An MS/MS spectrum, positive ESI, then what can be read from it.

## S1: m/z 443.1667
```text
182.081:100 = C9H12NO3+
359.124:85 = C18H19N2O6+ (CH8O4 lost)
262.092:35 = C10H16NO7+
165.055:33 = C9H9O3+
278.102:30 = C14H16NO5+
296.113:29 = C14H18NO6+
345.145:25 = C18H21N2O5+ (CH6O5 lost)
323.124:21 = C15H19N2O6+
407.145:21 = C19H23N2O8+ (2 H2O lost)
314.124:20 = C14H20NO7+
277.118:20 = C14H17N2O4+
130.050:18 = C5H8NO3+
129.102:17 = C6H13N2O+
136.076:17 = C8H10NO+
102.055:16 = C4H8NO2+
315.135:14 = C17H19N2O4+
324.108:14 = C15H18NO7+
297.084:12 = C13H15NO7+•
```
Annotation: Ion formula probably C19H27N2O10+. Confidence 0.56. RT 1.4 min.

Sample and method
Sample origin: Rhodococcus sp. OK269
MS platform: Q Exactive
Medium: R2A
Material: culture supernatant
Method: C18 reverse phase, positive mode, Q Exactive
Strain: Rhodococcus sp. OK269
Extract: methanol-water (1:1)
Project: Populus trees 153 microbial isolates
